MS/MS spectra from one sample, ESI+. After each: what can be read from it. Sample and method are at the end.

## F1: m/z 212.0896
MAJOR (40-100%):
130.0863 [C6H12NO2+ (C2H3NaO2 lost)]
MODERATE (10-40%):
88.0770; 83.0229; 212.0924 [C8H15NNaO4+ precursor]; 195.1401; 107.0867 [C8H11+ (H4NNaO4 lost)]; 149.1334
MINOR (0-10%):
95.0868 [C7H11+ (CH4NNaO4 lost)]; 167.1087; 111.0815 [C7H11O+ (CH4NNaO3 lost)]; 93.0711 [C7H9+ (CH6NNaO4 lost)]; 86.0613 [C4H8NO+ (C4H7NaO3 lost)]; 81.0710 [C6H9+ (C2H6NNaO4 lost)]; 85.0660 [C5H9O+ (C3H6NNaO3 lost)]; 135.1183; 91.0554 [C7H7+ (CH8NNaO4 lost)]; 97.0658 [C6H9O+ (C2H6NNaO3 lost)]; 121.1026
Annotation: Likely formula C8H15NO4 ([M+Na]+, ion C8H15NNaO4+). Likely class: Carboxylic acids and derivatives. A better scan would help confirm this. RT = 3.9 min.
Chance of each structure for C8H15NO4 [M+Na]+: 0.16 CC(=O)OCCN(CCO)C(C)=O (in silico); 0.03 2-(2-acetyloxyethylamino)ethyl acetate, CC(=O)OCCNCCOC(C)=O; 0.81 other

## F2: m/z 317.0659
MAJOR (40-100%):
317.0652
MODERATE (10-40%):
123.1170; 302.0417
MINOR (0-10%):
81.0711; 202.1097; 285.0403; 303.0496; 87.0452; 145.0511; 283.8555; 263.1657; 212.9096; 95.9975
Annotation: Ion formula C16H13O7+; adduct and structure open. RT = 3.9 min

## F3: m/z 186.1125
MAJOR (40-100%):
101.0601 [C5H9O2+ (C4H7NO lost)]; 87.0446 [C4H7O2+ (C5H9NO lost)]
MODERATE (10-40%):
186.1125 [C9H16NO3+ precursor]; 88.0230; 163.9401; 123.9471; 181.9533; 84.9611
MINOR (0-10%):
128.9510; 86.0615; 146.9630; 83.0869; 90.9491; 102.0646; 105.9364
Annotation: Best ion formula, uncertain: C9H16NO3+. RT = 3.9 min

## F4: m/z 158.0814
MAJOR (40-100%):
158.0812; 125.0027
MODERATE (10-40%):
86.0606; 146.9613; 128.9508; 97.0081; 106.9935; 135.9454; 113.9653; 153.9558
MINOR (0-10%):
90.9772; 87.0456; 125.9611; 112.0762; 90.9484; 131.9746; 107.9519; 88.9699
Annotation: Ion formula C7H12NO3+; adduct and structure open. Another ion of the same compound would help confirm this. Much of the strong signal is not assigned to this ion. RT = 3.9 min

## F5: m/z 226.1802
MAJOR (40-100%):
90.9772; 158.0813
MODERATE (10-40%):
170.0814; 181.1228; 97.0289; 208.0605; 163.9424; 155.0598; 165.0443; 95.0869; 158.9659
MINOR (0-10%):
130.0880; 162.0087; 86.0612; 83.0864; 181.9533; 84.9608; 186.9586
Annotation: Ion formula C13H24NO2+; adduct and structure open. A better scan would help confirm this. Much of the strong signal is not assigned to this ion. RT = 3.9 min

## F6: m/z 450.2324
MAJOR (40-100%):
155.0703 [C8H11O3+]; 433.2065
MODERATE (10-40%):
434.2186; 173.0834 [C11H11NO+•]; 217.1094
MINOR (0-10%):
389.1858; 202.1103; 380.1553 [C15H26NO10+ (C5H10 lost)]; 156.0748; 202.0898; 127.0764 [C7H11O2+]; 111.0447 [C6H7O2+]
Annotation: [M+NH4]+ of C20H32O10, probably 1,4,7,14,17,20-hexaoxacyclohexacosane-8,13,21,26-tetrone, O=C1CCCCC(=O)OCCOCCOC(=O)CCCCC(=O)OCCOCCO1. Likely class: Carboxylic acids and derivatives. RT = 3.9 min.
Chance of each structure for C20H32O10 [M+NH4]+: 0.71 1,4,7,14,17,20-hexaoxacyclohexacosane-8,13,21,26-tetrone, O=C1CCCCC(=O)OCCOCCOC(=O)CCCCC(=O)OCCOCCO1; 0.29 other

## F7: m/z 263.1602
MAJOR (40-100%):
158.0812 [C7H12NO3+ (C4H11NO2 lost)]
MODERATE (10-40%):
172.0989; 87.0455
MINOR (0-10%):
159.0871; 86.0614; 177.0560
Annotation: Best ion formula, uncertain: C11H23N2O5+. A better scan would help confirm this. RT = 3.9 min

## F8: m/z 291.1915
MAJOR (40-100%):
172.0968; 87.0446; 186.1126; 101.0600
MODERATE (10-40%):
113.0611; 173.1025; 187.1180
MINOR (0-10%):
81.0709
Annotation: Formula candidates: C13H27N2O5+ 0.73. If right, neutral C13H26N2O5, [M+H]+. If C13H27N2O5+: main product ions: 186.1126 C9H16NO3+, 172.0968 C8H14NO3+, 101.0600 C5H9O2+, 87.0446 C4H7O2+, 81.0709 C6H9+. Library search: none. RT = 3.9 min

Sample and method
Sample origin: Zea mays
MS platform: Q-Exactive
Method: Q-Exactive LC-MS/MS
Health: healthy
Project: 3D-Maize I
Repository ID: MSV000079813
